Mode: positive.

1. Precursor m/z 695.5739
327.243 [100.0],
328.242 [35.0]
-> Ion formula C47H76NaO2+; adduct and structure open. A better scan would help confirm this. Some main peaks are unassigned, so the spectrum may be mixed. Elutes at 4341 s.

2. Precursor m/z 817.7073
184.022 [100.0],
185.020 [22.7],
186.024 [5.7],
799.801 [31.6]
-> Ion formula probably C47H96N2O6P+. What was isolated is the M+2 isotope of that ion. Elutes at 4343 s.

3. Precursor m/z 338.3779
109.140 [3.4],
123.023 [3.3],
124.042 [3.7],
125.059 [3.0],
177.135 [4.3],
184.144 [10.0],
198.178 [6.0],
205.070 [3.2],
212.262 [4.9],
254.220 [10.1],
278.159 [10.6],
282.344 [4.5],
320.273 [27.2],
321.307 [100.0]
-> Ion formula probably C23H48N+. A better scan would help confirm this. Elutes at 4350 s.

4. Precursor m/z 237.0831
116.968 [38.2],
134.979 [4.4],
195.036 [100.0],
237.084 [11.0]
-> Reads as calcium adduct ion (CaC8H21O3S+). Elutes at 4350 s.

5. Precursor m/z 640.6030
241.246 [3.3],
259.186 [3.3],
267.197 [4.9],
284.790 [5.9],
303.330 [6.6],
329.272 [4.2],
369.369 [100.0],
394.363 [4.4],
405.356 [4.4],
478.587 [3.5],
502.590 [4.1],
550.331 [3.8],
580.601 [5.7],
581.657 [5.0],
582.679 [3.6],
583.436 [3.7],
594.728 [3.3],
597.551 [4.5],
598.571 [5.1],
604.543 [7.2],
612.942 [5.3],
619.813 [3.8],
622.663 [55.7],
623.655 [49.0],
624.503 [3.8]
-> Ion formula probably C43H78NO2+. A better scan would help confirm this. Elutes at 4353 s.

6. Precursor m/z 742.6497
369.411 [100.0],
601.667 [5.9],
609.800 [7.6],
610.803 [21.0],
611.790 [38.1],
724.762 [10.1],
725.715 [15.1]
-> Probably CE 24:6, C51H80O2, as [M+NH4]+. A better scan would help confirm this. Elutes at 4355 s.
Annotated peaks: 369.411 C25H53O+

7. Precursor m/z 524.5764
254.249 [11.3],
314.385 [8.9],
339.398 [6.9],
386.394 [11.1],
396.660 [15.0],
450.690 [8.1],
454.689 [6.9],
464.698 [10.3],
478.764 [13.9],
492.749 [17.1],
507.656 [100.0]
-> Ion formula C35H74NO+; adduct and structure open. A better scan would help confirm this. Elutes at 4357 s.

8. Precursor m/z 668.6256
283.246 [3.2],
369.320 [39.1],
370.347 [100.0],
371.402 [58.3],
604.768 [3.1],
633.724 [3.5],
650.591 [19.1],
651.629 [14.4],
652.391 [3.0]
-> Ion formula probably C45H80NO2+. What was isolated is the M+2 isotope of that ion. Elutes at 4362 s.

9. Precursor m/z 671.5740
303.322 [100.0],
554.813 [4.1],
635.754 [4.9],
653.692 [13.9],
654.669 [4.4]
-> Ion formula C45H76NaO2+; adduct and structure open. A better scan would help confirm this. Some main peaks are unassigned, so the spectrum may be mixed. Elutes at 4374 s.

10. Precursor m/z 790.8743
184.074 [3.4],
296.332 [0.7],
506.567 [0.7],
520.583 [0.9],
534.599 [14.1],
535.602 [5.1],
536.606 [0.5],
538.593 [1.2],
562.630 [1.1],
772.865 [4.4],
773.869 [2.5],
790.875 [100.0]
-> Tentatively N,N-dioctadecyloctadecan-1-amine oxide, CCCCCCCCCCCCCCCCCC[N+]([O-])(CCCCCCCCCCCCCCCCCC)CCCCCCCCCCCCCCCCCC or a related isomer (C54H111NO, [M+H]+). Elutes at 4378 s.
Candidates for C54H111NO [M+H]+, with the chance of each: 0.60 N,N-dioctadecyloctadecan-1-amine oxide, CCCCCCCCCCCCCCCCCC[N+]([O-])(CCCCCCCCCCCCCCCCCC)CCCCCCCCCCCCCCCCCC | 0.40 other
Annotated peaks: 790.875 precursor | 772.865 C54H110N+ | 562.630 C39H80N+ | 538.593 C36H76NO+ | 534.599 C37H76N+ | 520.583 C36H74N+ | 506.567 C35H72N+ | 296.332 C20H42N+

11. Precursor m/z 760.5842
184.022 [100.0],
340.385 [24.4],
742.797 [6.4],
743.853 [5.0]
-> Ion formula probably C42H83NO8P+. A better scan would help confirm this. Elutes at 4383 s.

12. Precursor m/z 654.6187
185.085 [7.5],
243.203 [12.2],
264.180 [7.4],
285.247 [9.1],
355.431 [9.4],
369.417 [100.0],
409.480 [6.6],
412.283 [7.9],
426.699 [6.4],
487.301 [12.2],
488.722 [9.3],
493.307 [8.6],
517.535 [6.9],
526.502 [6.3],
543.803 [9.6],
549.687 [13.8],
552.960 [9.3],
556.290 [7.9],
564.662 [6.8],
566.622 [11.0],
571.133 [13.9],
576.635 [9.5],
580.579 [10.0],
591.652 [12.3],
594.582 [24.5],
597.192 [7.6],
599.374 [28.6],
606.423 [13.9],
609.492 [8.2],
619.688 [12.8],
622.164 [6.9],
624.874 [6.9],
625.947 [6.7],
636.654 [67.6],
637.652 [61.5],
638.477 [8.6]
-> Ion formula probably C44H80NO2+. A better scan would help confirm this. Elutes at 4385 s.

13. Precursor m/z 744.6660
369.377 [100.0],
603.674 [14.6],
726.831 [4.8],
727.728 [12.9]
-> Ion formula C51H86NO2+; adduct and structure open. A better scan would help confirm this. Some main peaks are unassigned, so the spectrum may be mixed. Elutes at 4387 s.

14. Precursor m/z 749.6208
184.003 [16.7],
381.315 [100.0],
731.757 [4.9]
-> Tentatively the lipid CE 24:5 (C51H82O2, [M+Na]+). This ion alone may not settle the call. Elutes at 4389 s.
Annotated peaks: 381.315 C27H41O+

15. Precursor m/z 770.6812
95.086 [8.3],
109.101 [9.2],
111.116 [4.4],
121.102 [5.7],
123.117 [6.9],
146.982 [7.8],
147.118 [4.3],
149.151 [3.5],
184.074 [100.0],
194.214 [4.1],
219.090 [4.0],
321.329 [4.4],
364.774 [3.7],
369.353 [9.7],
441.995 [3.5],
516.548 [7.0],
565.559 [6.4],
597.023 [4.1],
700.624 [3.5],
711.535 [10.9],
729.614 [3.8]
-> Low-mass fragments fit 123.117 C9H15+, 121.102 C9H13+, 109.101 C8H13+, 95.086 C7H11+. No formula scored well. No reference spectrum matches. Elutes at 4393 s.

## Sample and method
Species: Homo sapiens
Instrument: LTQ Orbitrap Velos
Study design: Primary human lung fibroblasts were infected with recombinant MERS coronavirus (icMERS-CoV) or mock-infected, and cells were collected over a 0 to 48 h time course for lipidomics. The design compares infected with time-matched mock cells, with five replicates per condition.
Treatment: icMERS-CoV infection
Time: 24 h
Material: primary lung fibroblasts
Method: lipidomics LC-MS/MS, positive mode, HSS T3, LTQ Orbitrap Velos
Data set: Primary human fibroblasts lipidome response to an icMERS coronavirus
